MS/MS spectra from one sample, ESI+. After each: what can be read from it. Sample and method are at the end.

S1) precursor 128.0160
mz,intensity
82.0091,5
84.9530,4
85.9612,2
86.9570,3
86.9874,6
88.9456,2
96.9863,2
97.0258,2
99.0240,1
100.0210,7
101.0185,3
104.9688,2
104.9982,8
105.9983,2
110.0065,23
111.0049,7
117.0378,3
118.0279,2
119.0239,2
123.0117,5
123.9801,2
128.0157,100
[M+H]+ of C5H5NOS; best candidate, uncertain: Pyrithione, On1ccccc1=S. RT 11 s.

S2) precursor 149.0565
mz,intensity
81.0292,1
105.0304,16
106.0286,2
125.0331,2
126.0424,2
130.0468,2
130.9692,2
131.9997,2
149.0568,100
Tentative formulas, best first: C4H9N2O4+ (37% of fragment height). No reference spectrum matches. RT 51 s.

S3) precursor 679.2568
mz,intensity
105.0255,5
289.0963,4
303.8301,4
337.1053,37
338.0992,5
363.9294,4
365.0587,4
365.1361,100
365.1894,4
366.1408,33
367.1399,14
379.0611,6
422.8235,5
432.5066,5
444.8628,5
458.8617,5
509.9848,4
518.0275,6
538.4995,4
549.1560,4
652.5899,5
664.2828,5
Tentative formulas, best first: C33H43O15+ (60% of fragment height). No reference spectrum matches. RT 41 s.

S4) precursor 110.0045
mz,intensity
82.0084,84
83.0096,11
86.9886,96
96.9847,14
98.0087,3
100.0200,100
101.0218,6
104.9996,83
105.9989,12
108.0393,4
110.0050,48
Ion formula probably C5H4NS+. Another ion of the same compound would help confirm this. Some main peaks are unassigned, so the spectrum may be mixed. RT 11 s.

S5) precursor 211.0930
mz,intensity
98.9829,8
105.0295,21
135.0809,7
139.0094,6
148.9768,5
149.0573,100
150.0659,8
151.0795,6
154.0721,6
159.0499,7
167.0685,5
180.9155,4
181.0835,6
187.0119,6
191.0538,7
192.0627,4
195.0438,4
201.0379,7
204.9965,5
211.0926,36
Ion formula probably C9H16NaO4+. A better scan would help confirm this. Estimated probability 0.77. RT 47 s.
Peaks:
211.0926 precursor
181.0835 C8H14NaO3+
149.0573 C7H10NaO2+
135.0809 C9H11O+
105.0295 C5H6NaO+

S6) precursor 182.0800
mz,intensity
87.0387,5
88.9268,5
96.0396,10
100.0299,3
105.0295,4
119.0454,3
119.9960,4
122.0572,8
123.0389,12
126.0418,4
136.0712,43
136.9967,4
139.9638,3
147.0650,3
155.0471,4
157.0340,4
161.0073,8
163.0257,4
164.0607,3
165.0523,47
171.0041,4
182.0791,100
Ion formula C9H12NO3+; adduct and structure open. RT 19 s.

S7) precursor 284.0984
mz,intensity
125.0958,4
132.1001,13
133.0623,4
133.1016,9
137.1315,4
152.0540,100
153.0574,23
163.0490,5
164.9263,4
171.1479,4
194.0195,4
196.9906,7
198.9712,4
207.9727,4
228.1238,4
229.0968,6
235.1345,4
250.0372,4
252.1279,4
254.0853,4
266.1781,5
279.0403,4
Ion formula probably C10H14N5O5+. Estimated probability 0.68. RT 24 s.
Peaks:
163.0490 C8H7N2O2+
152.0540 C4H10NO5+
Chance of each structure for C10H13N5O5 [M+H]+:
Guanosine, Nc1nc2c(ncn2C2OC(CO)C(O)C2O)c(=O)[nH]1, p=0.10
none of these, p=0.90

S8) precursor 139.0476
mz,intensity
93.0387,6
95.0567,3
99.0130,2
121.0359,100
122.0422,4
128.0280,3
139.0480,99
Ion formula C4H8N2NaO2+; adduct and structure open. A better scan would help confirm this. Estimated probability 0.97. RT 14 s.
Peaks:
139.0480 precursor
121.0359 C4H6N2NaO+

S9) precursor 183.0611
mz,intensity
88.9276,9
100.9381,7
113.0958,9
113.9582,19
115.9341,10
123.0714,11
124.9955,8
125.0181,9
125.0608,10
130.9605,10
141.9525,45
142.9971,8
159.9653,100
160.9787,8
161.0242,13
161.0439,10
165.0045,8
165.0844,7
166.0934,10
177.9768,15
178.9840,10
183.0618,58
Reads as inorganic or metal-containing ion. A better scan would help confirm this. Estimated probability 0.76. RT 40 s.

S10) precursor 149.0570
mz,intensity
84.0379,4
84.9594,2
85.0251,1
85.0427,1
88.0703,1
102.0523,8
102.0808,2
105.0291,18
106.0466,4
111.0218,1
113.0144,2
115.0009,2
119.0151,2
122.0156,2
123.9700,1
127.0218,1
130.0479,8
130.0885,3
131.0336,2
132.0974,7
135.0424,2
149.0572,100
Ion formula probably C7H10NaO2+. A better scan would help confirm this. RT 17 s.

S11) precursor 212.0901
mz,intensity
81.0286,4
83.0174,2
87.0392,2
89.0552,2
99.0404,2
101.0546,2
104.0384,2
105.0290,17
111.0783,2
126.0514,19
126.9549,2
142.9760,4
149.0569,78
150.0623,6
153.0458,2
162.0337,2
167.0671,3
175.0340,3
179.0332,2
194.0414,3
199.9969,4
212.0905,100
C10H14NO4+; most likely C10H10O4 as [M+NH4]+. No structure assigned. Some main peaks are unassigned, so the spectrum may be mixed. RT 31 s.

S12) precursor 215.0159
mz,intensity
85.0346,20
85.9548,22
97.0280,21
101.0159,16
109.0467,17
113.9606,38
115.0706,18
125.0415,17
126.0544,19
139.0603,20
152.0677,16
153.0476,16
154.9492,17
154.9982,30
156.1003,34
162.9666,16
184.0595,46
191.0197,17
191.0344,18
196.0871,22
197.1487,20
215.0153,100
Ion formula C6H8NaO7+; adduct and structure open. Another ion of the same compound would help confirm this. RT 20 s.

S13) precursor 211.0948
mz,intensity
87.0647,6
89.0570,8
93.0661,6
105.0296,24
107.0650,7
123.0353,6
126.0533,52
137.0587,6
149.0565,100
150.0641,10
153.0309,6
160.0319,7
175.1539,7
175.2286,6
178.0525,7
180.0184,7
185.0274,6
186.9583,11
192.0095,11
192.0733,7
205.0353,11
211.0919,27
Ion formula C11H15O4+; adduct and structure open. A better scan would help confirm this. Some main peaks are unassigned, so the spectrum may be mixed. RT 27 s.

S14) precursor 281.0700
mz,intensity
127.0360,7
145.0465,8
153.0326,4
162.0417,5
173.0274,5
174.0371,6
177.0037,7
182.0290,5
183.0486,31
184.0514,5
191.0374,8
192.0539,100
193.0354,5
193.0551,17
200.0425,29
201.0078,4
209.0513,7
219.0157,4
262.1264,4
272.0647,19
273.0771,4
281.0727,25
Tentative formulas, best first: C11H13N4O3S+ (83% of fragment height). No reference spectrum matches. RT 15 s.

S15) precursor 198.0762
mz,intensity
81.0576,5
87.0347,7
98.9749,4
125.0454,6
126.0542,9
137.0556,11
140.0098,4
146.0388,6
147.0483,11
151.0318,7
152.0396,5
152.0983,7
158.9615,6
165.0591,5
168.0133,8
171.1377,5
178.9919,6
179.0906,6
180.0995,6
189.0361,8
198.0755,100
Ion formula C9H12NO4+; adduct and structure open. A better scan would help confirm this. RT 25 s.

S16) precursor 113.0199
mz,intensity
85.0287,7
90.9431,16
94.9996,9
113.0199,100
Reads as inorganic or metal-containing ion. A better scan would help confirm this. Estimated probability 0.60. RT 26 s.

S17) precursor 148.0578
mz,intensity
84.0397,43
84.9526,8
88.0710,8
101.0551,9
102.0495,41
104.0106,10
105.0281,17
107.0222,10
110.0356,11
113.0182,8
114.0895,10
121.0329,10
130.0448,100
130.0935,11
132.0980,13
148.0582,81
Ion formula probably C3H11NNaO4+. Another ion of the same compound would help confirm this. RT 16 s.

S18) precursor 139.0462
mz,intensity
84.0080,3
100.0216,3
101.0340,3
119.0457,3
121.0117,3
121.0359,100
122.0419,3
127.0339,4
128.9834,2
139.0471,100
Ion formula probably C4H8N2NaO2+. Estimated probability 0.60. RT 17 s.
Peaks:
139.0471 precursor
121.0359 C4H6N2NaO+

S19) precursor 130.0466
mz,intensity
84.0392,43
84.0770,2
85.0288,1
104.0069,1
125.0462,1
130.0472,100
Ion formula C3H9NNaO3+; adduct and structure open. A better scan would help confirm this. RT 20 s.

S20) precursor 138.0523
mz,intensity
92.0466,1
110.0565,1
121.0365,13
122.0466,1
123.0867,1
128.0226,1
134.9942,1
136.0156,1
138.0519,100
Ion formula probably C5H9NNaO2+. Possibly formed in the source. RT 15 s.

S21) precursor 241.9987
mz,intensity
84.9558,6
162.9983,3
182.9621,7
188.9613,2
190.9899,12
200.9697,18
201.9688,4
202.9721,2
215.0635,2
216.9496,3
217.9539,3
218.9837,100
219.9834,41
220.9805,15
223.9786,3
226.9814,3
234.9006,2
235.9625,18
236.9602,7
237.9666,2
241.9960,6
Reads as inorganic or metal-containing ion. Estimated probability 0.80. RT 11 s.

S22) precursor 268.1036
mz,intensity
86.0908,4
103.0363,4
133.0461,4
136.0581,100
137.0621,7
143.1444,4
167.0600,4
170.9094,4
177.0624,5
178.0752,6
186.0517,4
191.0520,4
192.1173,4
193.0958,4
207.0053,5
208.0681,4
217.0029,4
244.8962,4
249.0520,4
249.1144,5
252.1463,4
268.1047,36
Ion formula probably C10H14N5O4+. Estimated probability 0.68. RT 21 s.
Peaks:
268.1047 precursor
177.0624 C4H9N4O4+
Chance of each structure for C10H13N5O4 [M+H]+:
Adenosine, Nc1ncnc2c1ncn2C1OC(CO)C(O)C1O, p=0.26
none of these, p=0.74

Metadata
Organism: Homo sapiens
Mass spectrometer: maXis
Sample metadata: clinical group: healthy; material: skin
Project: DrugMetabolism
